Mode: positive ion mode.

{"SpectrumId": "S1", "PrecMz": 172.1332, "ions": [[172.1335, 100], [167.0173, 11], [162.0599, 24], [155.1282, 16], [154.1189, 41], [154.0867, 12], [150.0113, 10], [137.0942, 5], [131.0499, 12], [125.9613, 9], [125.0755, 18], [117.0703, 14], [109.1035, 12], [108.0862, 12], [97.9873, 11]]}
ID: Ion formula probably C9H18NO2+. Possibly formed in the source. Retention 151 s.

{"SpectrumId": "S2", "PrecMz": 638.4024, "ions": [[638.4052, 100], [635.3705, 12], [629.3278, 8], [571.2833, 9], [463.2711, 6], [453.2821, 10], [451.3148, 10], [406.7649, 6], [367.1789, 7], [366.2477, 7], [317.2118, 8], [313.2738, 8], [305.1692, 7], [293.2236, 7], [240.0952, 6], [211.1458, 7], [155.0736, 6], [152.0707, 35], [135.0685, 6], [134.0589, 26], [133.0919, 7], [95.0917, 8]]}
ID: Ion formula probably C38H56NO7+. A better scan would help confirm this. Retention 457 s.
Assigned peaks: m/z 134.0589 C8H8NO+ | m/z 152.0707 C8H10NO2+ | m/z 211.1458 C16H19+ | m/z 293.2236 C22H29+ | m/z 313.2738 C19H37O3+ | m/z 317.2118 C20H29O3+ | m/z 366.2477 C17H36NO7+ | m/z 453.2821 C25H41O7+ | m/z 463.2711 C26H39O7+ | m/z 638.4052 precursor
Structure candidates for C38H55NO7 [M+H]+, most likely first: CNc1ccccc1C(=O)OC1CC2(C)C(O)CC3(C)C4(C)CCC5C(C)(CO)C(O)CCC5(C)C4CC4OC43C2CC1(C)C=O 9% | CNc1ccccc1C(=O)OC1CC2(C)C(O)CC3(C)C(C(=O)CC4C5(C)CCC(O)C(C)(CO)C5CCC43C)C2CC1(C)C=O 7% | not listed 84%

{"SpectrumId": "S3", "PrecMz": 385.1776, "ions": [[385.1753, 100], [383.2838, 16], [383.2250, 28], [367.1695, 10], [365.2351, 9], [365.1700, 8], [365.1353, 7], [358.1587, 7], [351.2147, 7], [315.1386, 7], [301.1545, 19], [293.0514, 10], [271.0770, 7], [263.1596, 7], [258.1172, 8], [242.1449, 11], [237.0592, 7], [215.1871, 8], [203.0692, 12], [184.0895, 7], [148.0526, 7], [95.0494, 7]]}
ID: Mass differences fit H2O to 367.1695, HF to 365.1700. Retention 231 s.

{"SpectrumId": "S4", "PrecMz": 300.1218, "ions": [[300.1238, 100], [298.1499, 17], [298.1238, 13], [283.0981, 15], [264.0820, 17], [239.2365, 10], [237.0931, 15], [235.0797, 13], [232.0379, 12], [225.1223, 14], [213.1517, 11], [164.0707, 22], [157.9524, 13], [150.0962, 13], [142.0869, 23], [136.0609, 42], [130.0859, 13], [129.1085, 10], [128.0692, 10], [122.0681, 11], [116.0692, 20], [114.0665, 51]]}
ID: Formula candidates: C17H18NO4+ (score 0.83, explains 51%). Under C17H18NO4+: fragment formulas: 283.0981 C17H15O4+, 237.0931 C16H13O2+, 164.0707 C9H10NO2+, 142.0869 C7H12NO2+, 136.0609 C4H10NO4+, 130.0859 C6H12NO2+, 128.0692 C6H10NO2+, 116.0692 C5H10NO2+. Retention 113 s.

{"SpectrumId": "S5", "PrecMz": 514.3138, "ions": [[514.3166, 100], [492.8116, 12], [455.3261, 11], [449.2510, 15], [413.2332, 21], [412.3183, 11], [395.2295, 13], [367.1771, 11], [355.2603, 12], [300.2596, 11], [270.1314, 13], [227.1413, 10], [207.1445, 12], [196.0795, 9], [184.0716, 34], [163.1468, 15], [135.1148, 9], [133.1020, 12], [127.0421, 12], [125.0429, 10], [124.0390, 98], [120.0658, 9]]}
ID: Formula candidates: C30H44NO6+ (score 0.32, explains 87%); C28H45NNaO6+ (score 0.08, explains 91%). Retention 401 s.

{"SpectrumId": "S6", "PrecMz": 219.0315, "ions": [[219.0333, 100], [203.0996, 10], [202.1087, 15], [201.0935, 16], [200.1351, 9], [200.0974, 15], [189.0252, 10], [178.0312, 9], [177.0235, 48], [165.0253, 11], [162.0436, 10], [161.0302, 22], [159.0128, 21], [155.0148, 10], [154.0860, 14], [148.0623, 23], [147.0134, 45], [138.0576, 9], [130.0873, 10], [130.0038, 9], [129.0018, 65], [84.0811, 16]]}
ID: Mass differences fit CH2O2 + H2O to 155.0148. Retention 17 s.

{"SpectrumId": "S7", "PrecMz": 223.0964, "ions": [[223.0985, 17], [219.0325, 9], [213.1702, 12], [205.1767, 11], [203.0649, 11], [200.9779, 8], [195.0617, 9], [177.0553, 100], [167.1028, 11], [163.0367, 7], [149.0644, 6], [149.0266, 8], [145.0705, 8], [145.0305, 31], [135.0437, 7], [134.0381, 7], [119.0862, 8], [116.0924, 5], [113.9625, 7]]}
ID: Tentatively ethyl (E)-3-(4-hydroxy-3-methoxyphenyl)prop-2-enoate, CCOC(=O)C=Cc1ccc(O)c(OC)c1 or a related isomer (C12H14O4, [M+H]+). Retention 290 s.
Assigned peaks: m/z 119.0862 C9H11+ | m/z 135.0437 C8H7O2+ | m/z 177.0553 C10H9O3+ | m/z 223.0985 precursor
Structure candidates for C12H14O4 [M+H]+, most likely first: ethyl (E)-3-(4-hydroxy-3-methoxyphenyl)prop-2-enoate, CCOC(=O)C=Cc1ccc(O)c(OC)c1 26% | ethyl (Z)-3-(3-hydroxy-5-methoxyphenyl)prop-2-enoate, CCOC(=O)C=Cc1cc(O)cc(OC)c1 8% | ethyl (E)-3-(2-hydroxy-6-methoxyphenyl)prop-2-enoate, CCOC(=O)C=Cc1c(O)cccc1OC 5% | not listed 61%

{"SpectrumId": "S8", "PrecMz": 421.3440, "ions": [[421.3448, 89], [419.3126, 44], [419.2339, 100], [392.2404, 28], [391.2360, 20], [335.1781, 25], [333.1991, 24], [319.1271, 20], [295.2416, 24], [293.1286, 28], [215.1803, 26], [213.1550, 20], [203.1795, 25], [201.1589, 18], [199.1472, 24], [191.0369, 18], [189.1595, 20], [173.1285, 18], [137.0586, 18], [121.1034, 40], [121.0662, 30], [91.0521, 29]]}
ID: Ion formula probably C30H45O+. A better scan would help confirm this. Much of the strong signal is not assigned to this ion. Retention 536 s.

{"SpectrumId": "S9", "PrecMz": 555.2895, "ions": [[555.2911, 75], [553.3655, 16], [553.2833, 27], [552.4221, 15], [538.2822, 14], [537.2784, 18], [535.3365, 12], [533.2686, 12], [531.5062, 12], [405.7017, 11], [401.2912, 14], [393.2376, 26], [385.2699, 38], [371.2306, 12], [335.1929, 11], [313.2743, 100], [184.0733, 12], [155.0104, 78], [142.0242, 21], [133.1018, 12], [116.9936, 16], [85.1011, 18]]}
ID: Mass differences fit H2O to 537.2784, C6H10O5 to 393.2376. Fragments with one fitting formula: 85.1011 C6H13+. Retention 442 s.

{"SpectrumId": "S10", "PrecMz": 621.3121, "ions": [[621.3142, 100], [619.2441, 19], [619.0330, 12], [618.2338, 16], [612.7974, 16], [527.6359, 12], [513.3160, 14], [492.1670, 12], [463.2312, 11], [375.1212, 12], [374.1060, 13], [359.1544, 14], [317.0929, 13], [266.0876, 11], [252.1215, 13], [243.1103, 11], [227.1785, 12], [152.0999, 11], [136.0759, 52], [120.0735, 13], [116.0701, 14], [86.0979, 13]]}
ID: Fragments with one fitting formula: 116.0701 C5H10NO2+, 86.0979 C5H12N+. Retention 175 s.

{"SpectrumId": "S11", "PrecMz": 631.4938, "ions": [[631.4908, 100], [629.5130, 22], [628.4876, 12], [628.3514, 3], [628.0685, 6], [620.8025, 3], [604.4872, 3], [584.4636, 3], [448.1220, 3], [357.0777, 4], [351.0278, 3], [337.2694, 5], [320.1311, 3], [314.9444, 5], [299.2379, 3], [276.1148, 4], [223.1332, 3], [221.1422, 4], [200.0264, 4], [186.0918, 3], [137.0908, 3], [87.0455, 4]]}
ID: Mass differences fit HCN to 604.4872. Fragments with one fitting formula: 87.0455 C4H7O2+. Retention 775 s.

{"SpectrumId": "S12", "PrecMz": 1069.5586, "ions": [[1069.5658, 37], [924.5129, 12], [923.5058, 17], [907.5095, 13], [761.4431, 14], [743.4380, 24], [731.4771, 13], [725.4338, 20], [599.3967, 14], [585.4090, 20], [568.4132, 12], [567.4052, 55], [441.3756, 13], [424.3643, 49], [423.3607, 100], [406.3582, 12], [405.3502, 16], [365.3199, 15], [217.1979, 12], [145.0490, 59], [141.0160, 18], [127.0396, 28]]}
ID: Tentatively Soyasaponin bg, CC1=C(O)C(=O)CC(OC2CC(C)(C)CC3C4=CCC5C6(C)CCC(OC7OC(C(=O)O)C(O)C(O)C7OC7OC(CO)C(O)C(O)C7OC7OC(C)C(O)C(O)C7O)C(C)(CO)C6CCC5(C)C4(C)CCC23C)O1 or a related isomer (C54H84O21, [M+H]+). Retention 375 s.
Assigned peaks: m/z 127.0396 C6H7O3+ | m/z 145.0490 C6H9O4+ | m/z 365.3199 C27H41+ | m/z 405.3502 C30H45+ | m/z 423.3607 C30H47O+ | m/z 441.3756 C30H49O2+ | m/z 725.4338 C35H65O15+ | m/z 761.4431 C42H65O12+ | m/z 923.5058 C48H75O17+ | m/z 1069.5658 precursor
Structure candidates for C54H84O21 [M+H]+, most likely first: Soyasaponin bg, CC1=C(O)C(=O)CC(OC2CC(C)(C)CC3C4=CCC5C6(C)CCC(OC7OC(C(=O)O)C(O)C(O)C7OC7OC(CO)C(O)C(O)C7OC7OC(C)C(O)C(O)C7O)C(C)(CO)C6CCC5(C)C4(C)CCC23C)O1 59% | not listed 41%

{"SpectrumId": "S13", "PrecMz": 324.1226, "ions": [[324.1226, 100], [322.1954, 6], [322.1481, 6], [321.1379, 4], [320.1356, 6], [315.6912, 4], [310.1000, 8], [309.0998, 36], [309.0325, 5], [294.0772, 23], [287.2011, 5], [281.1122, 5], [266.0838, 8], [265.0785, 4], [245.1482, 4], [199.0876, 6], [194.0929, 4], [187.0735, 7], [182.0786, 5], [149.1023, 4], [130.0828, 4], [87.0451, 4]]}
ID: Ion formula probably C19H18NO4+. Retention 176 s.
Assigned peaks: m/z 87.0451 C4H7O2+ | m/z 187.0735 C12H11O2+ | m/z 266.0838 C16H12NO3+ | m/z 294.0772 C17H12NO4+ | m/z 324.1226 precursor

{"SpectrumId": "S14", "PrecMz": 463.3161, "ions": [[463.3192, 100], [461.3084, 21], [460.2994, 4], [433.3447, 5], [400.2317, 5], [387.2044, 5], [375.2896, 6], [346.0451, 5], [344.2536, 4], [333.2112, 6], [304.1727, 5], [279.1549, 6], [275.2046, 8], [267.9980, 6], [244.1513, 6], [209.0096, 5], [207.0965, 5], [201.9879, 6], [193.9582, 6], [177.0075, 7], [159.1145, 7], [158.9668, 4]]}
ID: Ion formula probably C29H44NaO3+. This ion alone may not settle the call. Retention 681 s.

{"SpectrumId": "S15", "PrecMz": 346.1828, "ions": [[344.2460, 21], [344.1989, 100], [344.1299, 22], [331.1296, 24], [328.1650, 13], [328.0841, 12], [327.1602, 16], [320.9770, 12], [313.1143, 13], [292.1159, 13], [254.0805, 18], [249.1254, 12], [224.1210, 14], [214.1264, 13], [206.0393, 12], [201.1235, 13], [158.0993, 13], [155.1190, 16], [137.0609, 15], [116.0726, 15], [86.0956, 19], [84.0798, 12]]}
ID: Fragments with one fitting formula: 86.0956 C5H12N+, 84.0798 C5H10N+. Retention 136 s.

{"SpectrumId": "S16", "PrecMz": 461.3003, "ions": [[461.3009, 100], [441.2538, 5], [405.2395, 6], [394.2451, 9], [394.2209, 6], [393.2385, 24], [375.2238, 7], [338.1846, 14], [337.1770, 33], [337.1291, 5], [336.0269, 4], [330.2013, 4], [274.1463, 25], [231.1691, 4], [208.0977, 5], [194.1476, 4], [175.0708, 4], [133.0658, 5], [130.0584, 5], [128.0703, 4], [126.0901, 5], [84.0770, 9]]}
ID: Ion formula probably C29H42NaO3+. This ion alone may not settle the call. Retention 315 s.

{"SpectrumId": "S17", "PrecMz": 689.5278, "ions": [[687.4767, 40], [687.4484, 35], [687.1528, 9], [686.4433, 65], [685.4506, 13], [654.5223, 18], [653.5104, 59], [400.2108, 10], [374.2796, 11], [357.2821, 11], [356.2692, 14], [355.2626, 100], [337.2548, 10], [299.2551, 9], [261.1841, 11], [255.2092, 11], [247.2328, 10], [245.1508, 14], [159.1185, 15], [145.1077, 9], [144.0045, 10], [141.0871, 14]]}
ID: Ion formula probably C42H73O7+. A better scan would help confirm this. Retention 657 s.
Assigned peaks: m/z 245.1508 C16H21O2+ | m/z 255.2092 C19H27+ | m/z 261.1841 C17H25O2+ | m/z 299.2551 C18H35O3+ | m/z 355.2626 C24H35O2+ | m/z 357.2821 C24H37O2+ | m/z 653.5104 C42H69O5+

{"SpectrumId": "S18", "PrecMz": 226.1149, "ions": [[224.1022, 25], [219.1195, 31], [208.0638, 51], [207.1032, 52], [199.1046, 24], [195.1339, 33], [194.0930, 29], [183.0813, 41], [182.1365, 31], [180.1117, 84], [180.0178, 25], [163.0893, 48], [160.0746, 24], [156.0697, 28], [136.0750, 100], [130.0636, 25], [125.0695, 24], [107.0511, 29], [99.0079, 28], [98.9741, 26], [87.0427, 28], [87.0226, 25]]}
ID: Mass differences fit HCN to 199.1046. Fragments with one fitting formula: 87.0427 C4H7O2+. Retention 99 s.

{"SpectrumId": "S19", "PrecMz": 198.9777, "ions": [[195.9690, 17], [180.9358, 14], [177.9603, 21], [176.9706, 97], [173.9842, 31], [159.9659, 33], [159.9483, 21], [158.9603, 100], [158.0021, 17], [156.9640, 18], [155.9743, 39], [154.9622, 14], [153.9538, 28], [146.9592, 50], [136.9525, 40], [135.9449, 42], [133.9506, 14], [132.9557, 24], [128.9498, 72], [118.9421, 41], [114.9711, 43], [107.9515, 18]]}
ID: Reads as inorganic or metal-containing ion. Retention 902 s.

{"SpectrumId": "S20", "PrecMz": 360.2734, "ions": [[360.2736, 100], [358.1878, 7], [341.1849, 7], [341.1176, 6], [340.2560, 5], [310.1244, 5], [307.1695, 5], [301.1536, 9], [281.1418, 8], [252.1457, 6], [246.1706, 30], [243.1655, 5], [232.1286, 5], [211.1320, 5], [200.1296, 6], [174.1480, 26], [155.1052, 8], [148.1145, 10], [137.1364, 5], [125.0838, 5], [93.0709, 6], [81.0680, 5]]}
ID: Ion formula probably C19H38NO5+. This spectrum alone may not be enough to confirm it. Retention 243 s.

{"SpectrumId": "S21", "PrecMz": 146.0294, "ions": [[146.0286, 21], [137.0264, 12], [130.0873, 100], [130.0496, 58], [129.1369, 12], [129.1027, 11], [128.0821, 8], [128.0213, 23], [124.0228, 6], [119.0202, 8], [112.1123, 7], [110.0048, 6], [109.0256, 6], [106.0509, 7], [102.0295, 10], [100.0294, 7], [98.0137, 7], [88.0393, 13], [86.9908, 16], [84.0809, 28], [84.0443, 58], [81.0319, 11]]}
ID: No annotation. Retention 16 s.

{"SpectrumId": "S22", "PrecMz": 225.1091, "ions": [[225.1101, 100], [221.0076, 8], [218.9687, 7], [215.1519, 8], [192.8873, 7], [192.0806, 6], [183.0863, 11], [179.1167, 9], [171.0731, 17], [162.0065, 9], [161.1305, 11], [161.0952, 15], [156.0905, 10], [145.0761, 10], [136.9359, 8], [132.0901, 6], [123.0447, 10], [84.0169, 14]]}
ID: Composition C10H18NaO4+; not identified further. This ion alone may not settle the call. Retention 220 s.

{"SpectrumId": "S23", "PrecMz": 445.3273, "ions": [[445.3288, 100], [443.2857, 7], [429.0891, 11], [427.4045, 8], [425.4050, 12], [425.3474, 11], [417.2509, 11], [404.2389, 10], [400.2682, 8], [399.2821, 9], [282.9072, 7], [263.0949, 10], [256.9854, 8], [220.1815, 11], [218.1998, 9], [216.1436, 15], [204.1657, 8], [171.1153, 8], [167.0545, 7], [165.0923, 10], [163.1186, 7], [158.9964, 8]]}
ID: Mass differences fit C2H7N to 400.2682, C2H6O to 399.2821. Retention 727 s.

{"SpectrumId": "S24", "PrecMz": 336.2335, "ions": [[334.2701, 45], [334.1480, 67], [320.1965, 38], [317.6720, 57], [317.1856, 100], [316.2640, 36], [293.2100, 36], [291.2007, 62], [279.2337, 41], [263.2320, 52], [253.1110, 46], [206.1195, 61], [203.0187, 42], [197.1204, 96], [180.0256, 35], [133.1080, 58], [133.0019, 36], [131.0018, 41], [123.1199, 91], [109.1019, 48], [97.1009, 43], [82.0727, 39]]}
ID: Fragments with one fitting formula: 109.1019 C8H13+, 97.1009 C7H13+. Retention 558 s.

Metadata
Species: Mus musculus
MS platform: maXis
Preparation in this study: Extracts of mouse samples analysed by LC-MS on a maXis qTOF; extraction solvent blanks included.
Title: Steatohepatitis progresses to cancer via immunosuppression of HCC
Keywords: HCC, NAFLD, NASH
